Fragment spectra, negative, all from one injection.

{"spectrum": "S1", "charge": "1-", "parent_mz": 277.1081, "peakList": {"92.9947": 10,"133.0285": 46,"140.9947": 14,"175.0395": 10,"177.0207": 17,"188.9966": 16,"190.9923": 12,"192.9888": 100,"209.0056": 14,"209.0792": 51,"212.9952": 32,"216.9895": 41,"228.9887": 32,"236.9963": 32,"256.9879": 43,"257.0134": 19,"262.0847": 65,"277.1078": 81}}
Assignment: C15H17O5-; most likely C15H18O5 as [M-H]-. No structure assigned. Some main peaks are unassigned, so the spectrum may be mixed. The spectrum may be mixed. Retention 356 s. Energy setting: 40.

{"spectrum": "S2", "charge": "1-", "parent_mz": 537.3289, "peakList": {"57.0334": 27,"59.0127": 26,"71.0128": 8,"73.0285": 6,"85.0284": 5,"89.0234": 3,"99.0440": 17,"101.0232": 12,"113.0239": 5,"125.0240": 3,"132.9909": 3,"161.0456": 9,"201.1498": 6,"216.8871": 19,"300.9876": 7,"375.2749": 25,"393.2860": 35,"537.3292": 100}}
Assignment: No confident formula. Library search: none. Retention 353 s. Energy setting: 40.

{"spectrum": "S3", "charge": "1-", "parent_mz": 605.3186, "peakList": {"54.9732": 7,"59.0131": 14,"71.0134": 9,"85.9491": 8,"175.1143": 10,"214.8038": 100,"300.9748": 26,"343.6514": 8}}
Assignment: Ion formula probably C29H49O13-. Another ion of the same compound would help confirm this. Some main peaks are unassigned, so the spectrum may be mixed. Retention 356 s. Energy setting: 40.

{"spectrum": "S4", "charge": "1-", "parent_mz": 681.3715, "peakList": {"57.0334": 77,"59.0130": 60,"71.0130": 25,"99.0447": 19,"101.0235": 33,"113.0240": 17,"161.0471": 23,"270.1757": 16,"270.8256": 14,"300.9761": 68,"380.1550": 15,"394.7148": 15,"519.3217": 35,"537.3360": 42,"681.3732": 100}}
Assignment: No confident formula. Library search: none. Retention 355 s. Energy setting: 40.

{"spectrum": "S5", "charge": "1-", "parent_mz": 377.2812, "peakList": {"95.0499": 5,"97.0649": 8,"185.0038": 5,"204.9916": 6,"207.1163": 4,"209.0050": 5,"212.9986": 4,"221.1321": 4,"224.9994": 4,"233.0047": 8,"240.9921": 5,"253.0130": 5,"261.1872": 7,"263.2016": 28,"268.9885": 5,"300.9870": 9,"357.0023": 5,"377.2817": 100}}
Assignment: No confident formula. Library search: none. The spectrum may be mixed. Retention 351 s. Energy setting: 40.

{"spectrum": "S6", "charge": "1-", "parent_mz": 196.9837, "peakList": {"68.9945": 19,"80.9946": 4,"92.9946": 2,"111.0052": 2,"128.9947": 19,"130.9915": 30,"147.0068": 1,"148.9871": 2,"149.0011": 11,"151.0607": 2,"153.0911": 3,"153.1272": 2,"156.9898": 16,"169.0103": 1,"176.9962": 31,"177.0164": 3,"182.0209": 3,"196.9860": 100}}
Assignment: No confident formula. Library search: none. The spectrum may be mixed. Retention 355 s. Energy setting: 40.

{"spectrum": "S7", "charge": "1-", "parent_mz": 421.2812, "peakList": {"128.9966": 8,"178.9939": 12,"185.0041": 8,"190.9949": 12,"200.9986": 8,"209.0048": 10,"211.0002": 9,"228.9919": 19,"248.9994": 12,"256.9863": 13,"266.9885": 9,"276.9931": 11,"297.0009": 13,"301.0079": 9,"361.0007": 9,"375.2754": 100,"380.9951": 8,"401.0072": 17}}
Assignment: Ion formula probably C21H41O8-. Another ion of the same compound would help confirm this. Retention 353 s. Energy setting: 40.

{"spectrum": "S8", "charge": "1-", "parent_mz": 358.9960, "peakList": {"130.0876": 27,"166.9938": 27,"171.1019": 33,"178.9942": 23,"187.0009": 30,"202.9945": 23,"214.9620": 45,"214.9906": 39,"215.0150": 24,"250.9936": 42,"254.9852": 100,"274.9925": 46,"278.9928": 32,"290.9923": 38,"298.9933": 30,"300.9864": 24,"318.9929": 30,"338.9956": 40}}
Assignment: No confident formula. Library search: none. The spectrum may be mixed. Retention 351 s. Energy setting: 40.

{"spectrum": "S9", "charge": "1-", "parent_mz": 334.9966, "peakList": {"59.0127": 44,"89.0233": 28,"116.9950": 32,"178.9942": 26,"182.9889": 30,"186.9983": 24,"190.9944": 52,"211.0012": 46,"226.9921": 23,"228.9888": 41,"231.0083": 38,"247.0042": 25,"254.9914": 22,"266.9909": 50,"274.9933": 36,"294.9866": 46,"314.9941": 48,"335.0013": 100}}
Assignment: No confident formula. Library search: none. The spectrum may be mixed. Retention 355 s. Energy setting: 40.

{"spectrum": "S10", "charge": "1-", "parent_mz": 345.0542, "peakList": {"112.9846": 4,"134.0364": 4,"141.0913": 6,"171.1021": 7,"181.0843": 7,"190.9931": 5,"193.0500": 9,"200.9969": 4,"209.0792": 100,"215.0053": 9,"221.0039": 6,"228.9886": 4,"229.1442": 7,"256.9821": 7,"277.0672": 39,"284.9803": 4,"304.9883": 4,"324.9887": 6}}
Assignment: No confident formula. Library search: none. The spectrum may be mixed. Retention 350 s. Energy setting: 40.

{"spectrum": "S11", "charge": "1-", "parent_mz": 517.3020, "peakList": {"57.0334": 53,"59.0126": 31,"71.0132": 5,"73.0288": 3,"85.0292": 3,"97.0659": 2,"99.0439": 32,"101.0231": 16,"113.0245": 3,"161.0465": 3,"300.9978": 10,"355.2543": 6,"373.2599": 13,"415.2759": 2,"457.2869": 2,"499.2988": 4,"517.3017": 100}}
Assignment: No confident formula. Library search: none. Retention 358 s. Energy setting: 40.

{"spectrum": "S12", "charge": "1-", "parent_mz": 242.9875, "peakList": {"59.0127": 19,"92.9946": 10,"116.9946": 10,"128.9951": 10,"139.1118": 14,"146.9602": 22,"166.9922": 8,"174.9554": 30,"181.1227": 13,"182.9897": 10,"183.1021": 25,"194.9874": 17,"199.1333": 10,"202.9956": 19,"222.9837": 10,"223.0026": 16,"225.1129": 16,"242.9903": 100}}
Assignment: No confident formula. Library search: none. The spectrum may be mixed. Retention 351 s. Energy setting: 40.

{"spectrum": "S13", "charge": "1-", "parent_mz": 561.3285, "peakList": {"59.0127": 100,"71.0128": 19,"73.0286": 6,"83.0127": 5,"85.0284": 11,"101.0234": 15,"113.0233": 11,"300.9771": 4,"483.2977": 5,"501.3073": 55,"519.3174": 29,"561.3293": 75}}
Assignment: No confident formula. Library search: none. Retention 359 s. Energy setting: 40.

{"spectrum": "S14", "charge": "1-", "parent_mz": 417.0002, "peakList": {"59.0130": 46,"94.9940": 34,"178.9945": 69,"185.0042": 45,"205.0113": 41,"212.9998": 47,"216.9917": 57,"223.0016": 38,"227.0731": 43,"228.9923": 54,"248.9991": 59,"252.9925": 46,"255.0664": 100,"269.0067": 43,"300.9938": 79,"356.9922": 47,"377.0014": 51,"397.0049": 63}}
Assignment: No confident formula. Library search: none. The spectrum may be mixed. Retention 354 s. Energy setting: 40.

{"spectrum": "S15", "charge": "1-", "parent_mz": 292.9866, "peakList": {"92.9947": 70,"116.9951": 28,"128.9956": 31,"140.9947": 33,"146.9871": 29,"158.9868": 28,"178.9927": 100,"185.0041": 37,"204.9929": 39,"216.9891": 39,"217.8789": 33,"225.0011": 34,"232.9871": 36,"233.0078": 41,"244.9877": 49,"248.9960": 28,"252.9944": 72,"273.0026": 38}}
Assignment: No confident formula. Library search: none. The spectrum may be mixed. Retention 350 s. Energy setting: 40.

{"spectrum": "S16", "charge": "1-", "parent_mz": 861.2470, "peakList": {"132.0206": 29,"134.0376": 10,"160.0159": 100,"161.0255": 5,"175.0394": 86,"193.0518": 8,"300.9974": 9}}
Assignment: Tentatively COc1cc(C=CC(=O)OCC2OC(COC(C)=O)(OC3OC(COC(C)=O)C(OC(C)=O)C(OC(C)=O)C3O)C(OC(=O)C=Cc3ccc(O)c(OC)c3)C2O)ccc1O or a related isomer (C40H46O21, [M-H]-). Class: Carboxylic acids and derivatives. Estimated probability 0.53. Retention 350 s. Energy setting: 40.
Annotated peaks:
175.0394 = C10H7O3-

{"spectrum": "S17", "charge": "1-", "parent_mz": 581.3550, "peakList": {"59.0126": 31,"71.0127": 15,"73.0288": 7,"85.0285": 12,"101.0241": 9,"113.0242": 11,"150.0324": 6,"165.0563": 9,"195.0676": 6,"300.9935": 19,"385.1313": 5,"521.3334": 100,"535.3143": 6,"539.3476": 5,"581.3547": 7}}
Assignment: No confident formula. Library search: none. Retention 352 s. Energy setting: 40.

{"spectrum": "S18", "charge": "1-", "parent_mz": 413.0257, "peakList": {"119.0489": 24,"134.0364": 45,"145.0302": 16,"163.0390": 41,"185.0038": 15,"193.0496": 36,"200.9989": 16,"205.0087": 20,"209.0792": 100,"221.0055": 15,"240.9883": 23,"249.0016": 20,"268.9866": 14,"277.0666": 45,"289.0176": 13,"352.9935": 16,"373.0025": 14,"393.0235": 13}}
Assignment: Formula candidates: C10H15N4O10P2- 0.46. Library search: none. The spectrum may be mixed. Retention 353 s. Energy setting: 40.

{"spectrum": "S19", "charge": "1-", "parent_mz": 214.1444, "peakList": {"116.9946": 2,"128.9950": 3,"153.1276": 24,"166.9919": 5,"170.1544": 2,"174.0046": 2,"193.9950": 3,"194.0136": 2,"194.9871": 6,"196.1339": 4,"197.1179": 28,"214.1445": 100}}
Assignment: Ion formula probably C11H20NO3-. Estimated probability 0.68. Retention 355 s. Energy setting: 40.
Annotated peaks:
153.1276 = C10H17O- (loss of CH3NO2)
170.1544 = C10H20NO- (loss of CO2)
196.1339 = C11H18NO2- (loss of H2O)
197.1179 = C11H17O3- (loss of NH3)
214.1445 = C11H20NO3- precursor

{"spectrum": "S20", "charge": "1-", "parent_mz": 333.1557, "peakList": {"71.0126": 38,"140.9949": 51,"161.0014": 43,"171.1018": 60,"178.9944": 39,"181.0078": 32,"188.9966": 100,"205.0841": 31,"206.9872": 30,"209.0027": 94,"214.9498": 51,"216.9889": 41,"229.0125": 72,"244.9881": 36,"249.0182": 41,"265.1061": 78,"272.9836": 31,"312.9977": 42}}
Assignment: Ion formula probably C15H25O8-. Some main peaks are unassigned, so the spectrum may be mixed. The spectrum may be mixed. Retention 350 s. Energy setting: 40.

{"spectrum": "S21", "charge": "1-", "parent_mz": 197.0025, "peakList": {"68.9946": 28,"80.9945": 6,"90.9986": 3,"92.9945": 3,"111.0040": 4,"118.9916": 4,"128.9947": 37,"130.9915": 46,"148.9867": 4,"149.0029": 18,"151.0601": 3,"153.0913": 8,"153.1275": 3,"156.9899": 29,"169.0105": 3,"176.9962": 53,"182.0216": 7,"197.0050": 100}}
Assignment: No confident formula. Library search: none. The spectrum may be mixed. Retention 355 s. Energy setting: 40.

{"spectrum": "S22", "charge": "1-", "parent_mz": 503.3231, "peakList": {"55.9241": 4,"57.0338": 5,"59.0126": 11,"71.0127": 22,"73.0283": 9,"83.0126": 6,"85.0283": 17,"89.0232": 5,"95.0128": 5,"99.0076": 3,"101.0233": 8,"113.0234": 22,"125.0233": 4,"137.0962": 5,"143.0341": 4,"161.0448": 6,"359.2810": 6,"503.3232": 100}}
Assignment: No confident formula. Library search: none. Retention 355 s. Energy setting: 40.

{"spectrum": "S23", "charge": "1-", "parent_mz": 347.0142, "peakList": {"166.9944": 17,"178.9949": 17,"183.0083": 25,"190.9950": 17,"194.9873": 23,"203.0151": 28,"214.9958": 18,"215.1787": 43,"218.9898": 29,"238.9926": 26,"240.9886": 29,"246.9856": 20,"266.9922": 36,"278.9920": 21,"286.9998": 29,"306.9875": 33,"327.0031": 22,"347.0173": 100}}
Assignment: Reads as metal adduct ion. A better scan would help confirm this. Estimated probability 0.69. The spectrum may be mixed. Retention 351 s. Energy setting: 40.

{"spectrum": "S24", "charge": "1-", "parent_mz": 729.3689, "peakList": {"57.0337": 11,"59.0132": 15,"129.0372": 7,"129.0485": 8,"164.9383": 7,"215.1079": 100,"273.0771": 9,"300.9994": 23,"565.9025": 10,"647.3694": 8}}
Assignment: No confident formula. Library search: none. Retention 359 s. Energy setting: 40.

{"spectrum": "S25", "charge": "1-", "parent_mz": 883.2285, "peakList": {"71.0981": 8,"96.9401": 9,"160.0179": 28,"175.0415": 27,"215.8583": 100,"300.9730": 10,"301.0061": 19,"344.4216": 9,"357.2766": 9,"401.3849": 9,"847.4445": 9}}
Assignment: The ion is C40H44NaO21-. Another ion of the same compound would help confirm this. Some main peaks are unassigned, so the spectrum may be mixed. Retention 351 s. Energy setting: 40.

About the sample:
Sample origin: Triticum aestivum
Mass spectrometer: Thermo Q Exactive HF-X Orbitrap
Sample metadata: method: negative polarity, C18; strain: Zhoumai 22; extract: 80% methanol; material: grain; chromatography: Reversed phase; Thermo Hypersil GOLD C18 (100 x 2.1mm, 1.9um); sample source: wheat grains
Dataset: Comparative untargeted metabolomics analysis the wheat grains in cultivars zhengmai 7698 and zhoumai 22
